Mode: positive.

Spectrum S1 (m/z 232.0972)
87.044|23 C4H7O2+,
95.086|2,
97.065|4 C6H9O+,
100.112|11,
121.065|2,
122.068|2,
123.081|2,
129.019|2,
129.091|9,
137.096|3,
146.060|100 C9H8NO+ (loss of C4H6O2),
153.079|5,
155.107|6,
157.086|5,
158.089|4,
160.133|6,
165.092|3,
169.086|8,
172.033|12,
172.074|7,
172.133|2,
197.117|3,
200.028|23,
214.086|2,
215.092|7,
215.129|4,
217.031|5,
232.097|57 C13H14NO3+ precursor
ID: Tentative composition C13H14NO3+. Estimated probability 0.56. Observed at 6.0 min.

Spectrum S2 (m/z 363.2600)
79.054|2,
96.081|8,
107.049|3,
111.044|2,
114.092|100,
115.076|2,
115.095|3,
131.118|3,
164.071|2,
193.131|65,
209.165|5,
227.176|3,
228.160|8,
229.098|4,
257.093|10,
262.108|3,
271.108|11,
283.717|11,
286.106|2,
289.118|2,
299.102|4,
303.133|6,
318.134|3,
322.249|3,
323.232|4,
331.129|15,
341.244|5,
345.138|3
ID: Fragments with one fitting formula: 114.092 C6H12NO+, 96.081 C6H10N+. Observed at 5.5 min.

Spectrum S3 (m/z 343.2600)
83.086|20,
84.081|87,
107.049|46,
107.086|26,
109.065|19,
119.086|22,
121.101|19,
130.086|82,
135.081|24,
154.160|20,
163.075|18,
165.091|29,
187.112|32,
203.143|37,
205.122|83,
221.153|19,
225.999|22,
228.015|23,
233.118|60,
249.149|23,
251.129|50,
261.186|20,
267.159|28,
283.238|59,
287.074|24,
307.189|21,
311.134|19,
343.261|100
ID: Precursor loses C2H4O2 to 283.238. Fragments with one fitting formula: 154.160 C10H20N+, 135.081 C9H11O+, 130.086 C6H12NO2+, 121.101 C9H13+, 119.086 C9H11+, 109.065 C7H9O+, 107.086 C8H11+, 107.049 C7H7O+, 84.081 C5H10N+, 83.086 C6H11+. Formula candidates: C18H35N2O4+ 0.09. Observed at 5.7 min.

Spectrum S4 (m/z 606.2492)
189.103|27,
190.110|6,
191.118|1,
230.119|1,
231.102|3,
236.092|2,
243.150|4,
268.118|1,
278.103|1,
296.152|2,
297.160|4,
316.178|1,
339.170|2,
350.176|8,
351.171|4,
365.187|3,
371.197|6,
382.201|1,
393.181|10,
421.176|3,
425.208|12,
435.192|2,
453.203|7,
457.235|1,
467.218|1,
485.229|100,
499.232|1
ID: Formula candidates: C29H40N3O9S+ 0.10. Observed at 6.0 min.

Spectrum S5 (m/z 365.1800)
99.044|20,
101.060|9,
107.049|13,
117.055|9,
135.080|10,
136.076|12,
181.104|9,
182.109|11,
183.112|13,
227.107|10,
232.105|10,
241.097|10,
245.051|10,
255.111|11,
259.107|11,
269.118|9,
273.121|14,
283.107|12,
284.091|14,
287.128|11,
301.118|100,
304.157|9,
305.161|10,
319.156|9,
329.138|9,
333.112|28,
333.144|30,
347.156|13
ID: Fragments with one fitting formula: 136.076 C8H10NO+, 135.080 C9H11O+, 117.055 C5H9O3+, 107.049 C7H7O+, 101.060 C5H9O2+, 99.044 C5H7O2+. Observed at 5.6 min.

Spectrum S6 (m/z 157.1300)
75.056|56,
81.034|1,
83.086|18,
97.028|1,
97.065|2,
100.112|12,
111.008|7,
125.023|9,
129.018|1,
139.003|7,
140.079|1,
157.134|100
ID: Unassigned. Observed at 4.6 min.

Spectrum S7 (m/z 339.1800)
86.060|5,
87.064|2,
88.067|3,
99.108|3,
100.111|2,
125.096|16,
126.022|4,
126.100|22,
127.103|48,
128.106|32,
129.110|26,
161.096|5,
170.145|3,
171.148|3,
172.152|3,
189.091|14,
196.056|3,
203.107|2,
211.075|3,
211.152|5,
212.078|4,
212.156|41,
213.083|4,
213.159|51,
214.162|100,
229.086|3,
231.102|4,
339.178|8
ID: Tentative composition C18H27O6+. This scan alone may not settle the call. Some main peaks are unassigned, so the spectrum may be mixed. Observed at 5.5 min.

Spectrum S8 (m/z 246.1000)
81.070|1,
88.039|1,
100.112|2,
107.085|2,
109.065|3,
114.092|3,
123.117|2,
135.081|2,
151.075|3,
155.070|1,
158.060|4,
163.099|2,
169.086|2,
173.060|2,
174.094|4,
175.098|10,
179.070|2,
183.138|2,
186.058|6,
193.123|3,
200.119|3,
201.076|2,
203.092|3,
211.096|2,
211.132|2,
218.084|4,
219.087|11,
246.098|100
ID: Fragments with one fitting formula: 135.081 C9H11O+, 114.092 C6H12NO+, 109.065 C7H9O+, 107.085 C8H11+, 100.112 C6H14N+, 88.039 C3H6NO2+, 81.070 C6H9+. Observed at 5.3 min.

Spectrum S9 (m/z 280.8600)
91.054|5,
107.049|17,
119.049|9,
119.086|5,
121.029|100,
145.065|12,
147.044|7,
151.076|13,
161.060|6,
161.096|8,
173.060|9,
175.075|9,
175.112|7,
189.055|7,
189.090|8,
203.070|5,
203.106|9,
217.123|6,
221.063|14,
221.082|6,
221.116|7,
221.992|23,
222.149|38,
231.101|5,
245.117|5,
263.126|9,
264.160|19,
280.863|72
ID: Unknown. Observed at 5.4 min.

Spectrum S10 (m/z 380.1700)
89.060|7 C4H9O2+,
101.060|4,
107.049|7 C7H7O+,
114.092|2,
149.081|2,
161.097|2,
164.070|3,
175.076|2,
185.096|3,
189.091|3,
196.097|3,
199.113|3,
203.106|4,
204.102|6 C12H14NO2+,
205.106|11,
227.108|4 C15H15O2+,
231.102|6 C14H15O3+,
260.128|10 C15H18NO3+,
270.113|5 C16H16NO3+,
288.123|18 C16H18NO4+ (loss of C3H8O3),
302.140|2,
316.118|11 C17H18NO5+ (loss of C2H8O2),
320.149|19 C17H22NO5+ (loss of C2H4O2),
345.134|4,
348.145|100 C18H22NO6+ (loss of CH4O),
362.164|3,
363.142|5,
380.170|8 C19H26NO7+ precursor
ID: C19H26NO7+; most likely C19H25NO7 as [M+H]+. No structure assigned. Estimated probability 0.83. Observed at 5.4 min.

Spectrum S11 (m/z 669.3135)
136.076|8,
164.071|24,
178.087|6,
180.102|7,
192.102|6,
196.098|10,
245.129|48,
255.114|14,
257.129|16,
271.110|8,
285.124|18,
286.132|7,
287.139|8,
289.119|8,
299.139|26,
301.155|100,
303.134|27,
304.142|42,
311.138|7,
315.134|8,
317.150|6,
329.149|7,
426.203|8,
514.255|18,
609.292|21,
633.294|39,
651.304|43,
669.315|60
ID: Precursor loses H2O to 651.304, 2 H2O to 633.294, C2H4O2 to 609.292. Formula candidates: C37H44F3N2O6+ 0.74; C34H45N4O10+ 0.23. Top candidate: [M+H]+ of C37H43F3N2O6. If C37H44F3N2O6+: main product ions: 651.304 C37H42F3N2O5+, 633.294 C37H40F3N2O4+, 609.292 C35H40F3N2O4+, 303.134 C16H19N2O4+, 301.155 C17H21N2O3+, 299.139 C17H19N2O3+, 287.139 C16H19N2O3+, 285.124 C16H17N2O3+, 245.129 C14H17N2O2+, 178.087 C10H12NO2+, 164.071 C9H10NO2+. Observed at 4.7 min.

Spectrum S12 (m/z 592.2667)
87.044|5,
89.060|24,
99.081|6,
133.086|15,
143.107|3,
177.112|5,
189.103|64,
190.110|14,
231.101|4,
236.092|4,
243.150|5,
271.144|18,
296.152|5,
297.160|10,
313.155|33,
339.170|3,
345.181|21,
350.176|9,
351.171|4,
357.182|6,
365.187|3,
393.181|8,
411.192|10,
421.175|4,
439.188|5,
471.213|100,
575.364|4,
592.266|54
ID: Fragments with one fitting formula: 133.086 C6H13O3+, 99.081 C6H11O+, 89.060 C4H9O2+, 87.044 C4H7O2+. Observed at 5.3 min.

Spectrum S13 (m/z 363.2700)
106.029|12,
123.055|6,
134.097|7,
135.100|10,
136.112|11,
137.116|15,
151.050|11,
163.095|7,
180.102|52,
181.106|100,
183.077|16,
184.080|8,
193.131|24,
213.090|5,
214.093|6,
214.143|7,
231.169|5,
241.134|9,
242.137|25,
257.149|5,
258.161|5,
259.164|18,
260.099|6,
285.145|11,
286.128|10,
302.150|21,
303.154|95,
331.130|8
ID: Fragments with one fitting formula: 136.112 C9H14N+, 134.097 C9H12N+, 123.055 C6H7N2O+. Observed at 5.6 min.

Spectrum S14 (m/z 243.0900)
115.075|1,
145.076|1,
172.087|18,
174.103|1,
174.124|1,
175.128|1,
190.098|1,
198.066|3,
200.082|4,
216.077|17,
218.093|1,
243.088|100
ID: Unknown. Observed at 5.2 min.

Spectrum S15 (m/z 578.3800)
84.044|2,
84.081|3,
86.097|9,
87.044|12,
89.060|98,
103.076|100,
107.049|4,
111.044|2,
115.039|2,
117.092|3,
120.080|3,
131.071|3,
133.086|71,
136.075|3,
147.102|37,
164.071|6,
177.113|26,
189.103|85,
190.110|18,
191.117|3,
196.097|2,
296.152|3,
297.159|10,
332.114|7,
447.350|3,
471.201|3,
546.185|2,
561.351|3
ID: Formula candidates: C31H52N3O7+ 0.78. If C31H52N3O7+: main product ions: 189.103 C11H13N2O+, 164.071 C9H10NO2+, 147.102 C7H15O3+, 103.076 C5H11O2+, 87.044 C4H7O2+, 86.097 C5H12N+. Observed at 5.0 min.

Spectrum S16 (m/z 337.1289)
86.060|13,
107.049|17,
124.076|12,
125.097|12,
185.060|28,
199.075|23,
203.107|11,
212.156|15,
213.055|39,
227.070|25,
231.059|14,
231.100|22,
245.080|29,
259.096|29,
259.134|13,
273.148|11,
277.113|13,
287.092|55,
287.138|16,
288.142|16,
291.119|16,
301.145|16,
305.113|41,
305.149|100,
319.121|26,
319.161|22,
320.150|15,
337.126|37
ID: Tentative composition C17H21O7+. Observed at 5.0 min.

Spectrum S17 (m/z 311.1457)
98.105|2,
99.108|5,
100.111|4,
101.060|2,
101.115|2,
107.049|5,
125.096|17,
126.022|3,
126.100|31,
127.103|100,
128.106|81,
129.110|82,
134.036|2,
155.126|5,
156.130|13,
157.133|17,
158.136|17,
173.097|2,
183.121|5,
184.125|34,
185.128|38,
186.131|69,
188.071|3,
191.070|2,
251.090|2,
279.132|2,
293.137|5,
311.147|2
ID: Tentative composition C14H24NaO6+. This scan alone may not settle the call. Some main peaks are unassigned, so the spectrum may be mixed. Observed at 5.1 min.

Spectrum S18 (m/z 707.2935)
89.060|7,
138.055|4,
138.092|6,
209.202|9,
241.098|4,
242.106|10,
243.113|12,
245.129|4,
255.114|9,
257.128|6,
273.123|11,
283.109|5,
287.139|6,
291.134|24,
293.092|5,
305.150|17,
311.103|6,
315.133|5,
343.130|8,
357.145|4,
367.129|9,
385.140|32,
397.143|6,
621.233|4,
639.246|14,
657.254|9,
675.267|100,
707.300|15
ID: Precursor loses CH4O to 675.267. Fragments with one fitting formula: 138.092 C8H12NO+, 89.060 C4H9O2+. Formula candidates: C37H47N4O6S2+ 0.46. Observed at 5.7 min.

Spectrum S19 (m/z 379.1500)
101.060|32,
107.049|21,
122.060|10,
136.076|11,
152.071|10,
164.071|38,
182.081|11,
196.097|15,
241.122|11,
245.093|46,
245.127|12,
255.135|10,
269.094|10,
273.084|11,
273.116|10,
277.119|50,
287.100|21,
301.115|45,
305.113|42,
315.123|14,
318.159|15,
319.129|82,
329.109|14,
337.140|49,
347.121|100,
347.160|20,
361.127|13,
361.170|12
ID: Precursor loses C2H2O to 337.140, C2H4O2 to 319.129. Fragments with one fitting formula: 152.071 C8H10NO2+, 136.076 C8H10NO+, 122.060 C7H8NO+, 107.049 C7H7O+, 101.060 C5H9O2+. Observed at 5.3 min.

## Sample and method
Source given for the study: environmental samples
Mass spectrometer: Q Exactive
Extract: solid-phase extraction (PPL)
Material: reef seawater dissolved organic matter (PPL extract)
Setting: coral reef, Moorea
Dataset: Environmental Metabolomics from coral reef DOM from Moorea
